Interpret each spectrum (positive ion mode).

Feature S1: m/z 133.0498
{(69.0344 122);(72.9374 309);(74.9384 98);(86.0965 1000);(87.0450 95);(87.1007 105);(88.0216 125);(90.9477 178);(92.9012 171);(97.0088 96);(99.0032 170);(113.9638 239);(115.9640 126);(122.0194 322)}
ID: Precursor loses CH2O2 + H2O to 69.0344. By mass alone: 87.0450 C4H7O2+, 69.0344 C4H5O+. Elutes at 22 s.

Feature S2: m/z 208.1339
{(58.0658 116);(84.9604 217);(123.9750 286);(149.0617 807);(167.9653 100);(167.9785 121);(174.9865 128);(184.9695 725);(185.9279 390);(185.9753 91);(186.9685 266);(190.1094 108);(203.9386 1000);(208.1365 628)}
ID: Precursor loses C3H9N to 149.0617. By mass alone: 58.0658 C3H8N+. Elutes at 35 s.

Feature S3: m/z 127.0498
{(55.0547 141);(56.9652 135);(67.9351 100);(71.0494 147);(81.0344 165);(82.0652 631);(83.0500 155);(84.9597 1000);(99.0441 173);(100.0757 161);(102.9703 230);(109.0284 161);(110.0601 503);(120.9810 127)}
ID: Best ion formula, uncertain: C5H7N2O2+. Some main peaks are unassigned, so the spectrum may be mixed. Elutes at 87 s.

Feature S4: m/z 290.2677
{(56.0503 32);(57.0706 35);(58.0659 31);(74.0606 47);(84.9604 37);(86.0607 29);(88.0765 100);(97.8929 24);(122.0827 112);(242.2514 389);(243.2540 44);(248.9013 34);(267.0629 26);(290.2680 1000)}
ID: Likely formula C16H35NO3 ([M+H]+, ion C16H36NO3+). Elutes at 170 s.

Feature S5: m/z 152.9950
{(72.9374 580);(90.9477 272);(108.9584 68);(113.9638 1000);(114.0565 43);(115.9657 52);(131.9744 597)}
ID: Likely inorganic or metal-containing ion. Elutes at 181 s.

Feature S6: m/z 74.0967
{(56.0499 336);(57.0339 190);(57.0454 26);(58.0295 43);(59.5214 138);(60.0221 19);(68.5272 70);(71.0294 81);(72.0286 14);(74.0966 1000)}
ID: Best ion formula, uncertain: C4H12N+. This scan alone may not settle the call. Elutes at 196 s.

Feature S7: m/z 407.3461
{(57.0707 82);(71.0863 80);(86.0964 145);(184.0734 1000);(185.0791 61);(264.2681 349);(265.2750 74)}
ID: By mass alone: 86.0964 C5H12N+, 71.0863 C5H11+, 57.0707 C4H9+. Elutes at 228 s.

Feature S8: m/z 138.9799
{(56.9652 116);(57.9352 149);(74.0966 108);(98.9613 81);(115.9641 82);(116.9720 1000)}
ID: Likely inorganic or metal-containing ion. Elutes at 228 s.

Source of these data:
Instrument: Q-Exactive
This injection: run type: blank; method: C18 reversed-phase, positive mode, Q-Exactive
Data set: Mouse Blood Metabolites
